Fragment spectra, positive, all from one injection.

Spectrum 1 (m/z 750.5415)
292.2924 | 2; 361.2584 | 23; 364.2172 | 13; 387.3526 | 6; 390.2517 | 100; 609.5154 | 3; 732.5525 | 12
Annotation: Tentative composition C43H77NO7P+. Confidence 0.71. RT 20.5 min.

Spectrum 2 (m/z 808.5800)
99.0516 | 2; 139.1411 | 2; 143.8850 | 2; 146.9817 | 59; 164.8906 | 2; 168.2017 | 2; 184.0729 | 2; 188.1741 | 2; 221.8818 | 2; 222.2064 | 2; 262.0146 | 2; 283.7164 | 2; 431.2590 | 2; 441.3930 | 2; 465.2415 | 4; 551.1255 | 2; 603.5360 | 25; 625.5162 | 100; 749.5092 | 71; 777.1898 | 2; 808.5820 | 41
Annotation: Tentative composition C44H84NNaO8P+. Class: Glycerophospholipids. Confidence 0.64. RT 20.9 min.
Peak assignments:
  808.5820 = precursor
  749.5092 = C41H75NaO8P+ (C3H9N lost)
  603.5360 = C39H71O4+
  146.9817 = C2H5NaO4P+

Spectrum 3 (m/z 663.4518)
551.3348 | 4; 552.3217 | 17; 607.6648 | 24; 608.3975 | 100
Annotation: Tentative composition C42H64O4P+. Confidence 0.63. RT 21.2 min.
Chance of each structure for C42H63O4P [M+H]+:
  Tris(2,4-di-tert-butylphenyl)phosphate, CC(C)(C)c1ccc(OP(=O)(Oc2ccc(C(C)(C)C)cc2C(C)(C)C)Oc2ccc(C(C)(C)C)cc2C(C)(C)C)c(C(C)(C)C)c1 0.35
  something else 0.65
Peak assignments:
  608.3975 = C38H57O4P+•

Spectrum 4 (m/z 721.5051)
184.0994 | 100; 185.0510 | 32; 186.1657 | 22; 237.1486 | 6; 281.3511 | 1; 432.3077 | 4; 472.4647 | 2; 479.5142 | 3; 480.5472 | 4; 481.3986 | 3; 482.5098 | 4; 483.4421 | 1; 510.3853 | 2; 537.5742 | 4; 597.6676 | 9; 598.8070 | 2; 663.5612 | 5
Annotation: Tentative composition C38H73O12+. A better scan would help confirm this. Much of the strong signal is not assigned to this ion. RT 21.3 min.

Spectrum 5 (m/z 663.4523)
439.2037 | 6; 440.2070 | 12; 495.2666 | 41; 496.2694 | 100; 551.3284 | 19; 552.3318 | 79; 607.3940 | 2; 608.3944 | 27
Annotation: [M+H]+ of C42H63O4P, probably Tris(2,4-di-tert-butylphenyl)phosphate, CC(C)(C)c1ccc(OP(=O)(Oc2ccc(C(C)(C)C)cc2C(C)(C)C)Oc2ccc(C(C)(C)C)cc2C(C)(C)C)c(C(C)(C)C)c1. RT 21.3 min.

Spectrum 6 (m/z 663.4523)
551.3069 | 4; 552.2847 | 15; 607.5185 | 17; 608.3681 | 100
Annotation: Ion formula C42H64O4P+; adduct and structure open. A better scan would help confirm this. Much of the strong signal is not assigned to this ion. RT 21.3 min.

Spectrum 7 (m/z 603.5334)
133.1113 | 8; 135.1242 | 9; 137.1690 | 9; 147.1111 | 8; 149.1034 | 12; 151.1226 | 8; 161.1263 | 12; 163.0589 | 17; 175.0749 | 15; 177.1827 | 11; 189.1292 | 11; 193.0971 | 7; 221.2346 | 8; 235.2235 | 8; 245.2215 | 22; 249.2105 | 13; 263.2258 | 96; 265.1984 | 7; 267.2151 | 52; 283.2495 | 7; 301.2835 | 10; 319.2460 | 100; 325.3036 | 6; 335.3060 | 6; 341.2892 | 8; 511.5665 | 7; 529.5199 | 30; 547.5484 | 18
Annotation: Tentative composition C39H71O4+. A better scan would help confirm this. RT 21.3 min.

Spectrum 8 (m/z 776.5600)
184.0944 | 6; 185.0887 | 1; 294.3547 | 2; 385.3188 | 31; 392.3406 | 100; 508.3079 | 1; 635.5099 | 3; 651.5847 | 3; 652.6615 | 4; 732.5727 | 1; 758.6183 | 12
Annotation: Ion formula C45H79NO7P+; adduct and structure open. Class: Glycerophospholipids. A better scan would help confirm this. Confidence 0.97. RT 21.5 min.

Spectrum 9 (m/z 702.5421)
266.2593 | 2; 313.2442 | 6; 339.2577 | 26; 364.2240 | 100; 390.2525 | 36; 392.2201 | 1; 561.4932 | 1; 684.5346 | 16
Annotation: Ion formula C39H77NO7P+; adduct and structure open. Class: Glycerophospholipids. A better scan would help confirm this. Confidence 0.94. RT 21.8 min.
Peak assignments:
  684.5346 = C39H75NO6P+ (H2O lost)
  364.2240 = C17H35NO5P+

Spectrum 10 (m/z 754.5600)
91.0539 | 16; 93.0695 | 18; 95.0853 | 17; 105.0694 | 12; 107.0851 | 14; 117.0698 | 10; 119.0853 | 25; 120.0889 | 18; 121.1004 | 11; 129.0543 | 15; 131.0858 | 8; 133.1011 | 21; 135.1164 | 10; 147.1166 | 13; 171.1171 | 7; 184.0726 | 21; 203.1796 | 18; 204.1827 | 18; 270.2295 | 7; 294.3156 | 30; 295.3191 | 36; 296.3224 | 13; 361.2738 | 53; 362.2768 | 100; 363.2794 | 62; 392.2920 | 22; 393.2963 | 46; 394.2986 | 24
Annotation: By mass alone: 171.1171 C13H15+, 147.1166 C11H15+, 135.1164 C10H15+, 133.1011 C10H13+, 131.0858 C10H11+, 129.0543 C6H9O3+, 119.0853 C9H11+, 117.0698 C9H9+, 107.0851 C8H11+, 105.0694 C8H9+, 95.0853 C7H11+, 93.0695 C7H9+, 91.0539 C7H7+. Possible markers: 91.0539 (benzyl or tropylium). RT 21.9 min.

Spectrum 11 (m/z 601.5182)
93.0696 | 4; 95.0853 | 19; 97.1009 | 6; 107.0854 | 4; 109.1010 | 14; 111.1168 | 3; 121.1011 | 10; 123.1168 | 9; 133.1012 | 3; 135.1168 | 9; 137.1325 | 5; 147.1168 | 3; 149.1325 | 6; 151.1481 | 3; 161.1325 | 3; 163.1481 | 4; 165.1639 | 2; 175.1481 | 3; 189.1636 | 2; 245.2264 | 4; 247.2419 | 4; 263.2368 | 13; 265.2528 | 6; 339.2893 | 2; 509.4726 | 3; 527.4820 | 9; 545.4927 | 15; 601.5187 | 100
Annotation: Tentative composition C39H69O4+. Confidence 0.85. RT 22.5 min.
Peak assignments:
  601.5187 = precursor
  545.4927 = C36H65O3+ (C3H4O lost)
  527.4820 = C36H63O2+ (C3H6O2 lost)
  509.4726 = C36H61O+ (C3H8O3 lost)
  339.2893 = C21H39O3+
  265.2528 = C18H33O+
  263.2368 = C18H31O+
  247.2419 = C18H31+
  245.2264 = C18H29+
  189.1636 = C14H21+
  175.1481 = C13H19+
  165.1639 = C12H21+
  163.1481 = C12H19+
  161.1325 = C12H17+
  151.1481 = C11H19+
  149.1325 = C11H17+
  147.1168 = C11H15+
  137.1325 = C10H17+
  135.1168 = C10H15+
  133.1012 = C10H13+
  123.1168 = C9H15+
  121.1011 = C9H13+
  111.1168 = C8H15+
  109.1010 = C8H13+
  107.0854 = C8H11+
  97.1009 = C7H13+
  95.0853 = C7H11+
  93.0696 = C7H9+

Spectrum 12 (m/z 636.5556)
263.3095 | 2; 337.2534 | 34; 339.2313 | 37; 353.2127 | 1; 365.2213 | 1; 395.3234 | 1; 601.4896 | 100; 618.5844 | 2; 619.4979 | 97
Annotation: Tentative composition C39H74NO5+. Much of the strong signal is not assigned to this ion. RT 22.6 min.

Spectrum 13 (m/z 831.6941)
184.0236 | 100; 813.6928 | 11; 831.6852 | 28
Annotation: Tentative composition C47H96N2O7P+. A better scan would help confirm this. RT 22.6 min.

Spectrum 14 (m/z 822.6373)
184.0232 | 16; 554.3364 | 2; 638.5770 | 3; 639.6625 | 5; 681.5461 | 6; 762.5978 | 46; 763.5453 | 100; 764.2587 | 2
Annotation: Tentative composition C48H89NO7P+. A better scan would help confirm this. RT 22.6 min.

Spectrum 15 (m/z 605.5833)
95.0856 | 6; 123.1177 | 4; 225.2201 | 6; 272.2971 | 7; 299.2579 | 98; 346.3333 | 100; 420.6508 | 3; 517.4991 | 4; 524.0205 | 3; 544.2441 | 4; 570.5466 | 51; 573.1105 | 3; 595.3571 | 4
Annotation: Likely inorganic or metal-containing ion. A better scan would help confirm this. Confidence 0.78. RT 22.7 min.

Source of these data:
Organism: Homo sapiens
MS platform: LTQ Velos ETD
Method: LC-MS/MS lipidomics positive mode
Material: blood plasma
Clinical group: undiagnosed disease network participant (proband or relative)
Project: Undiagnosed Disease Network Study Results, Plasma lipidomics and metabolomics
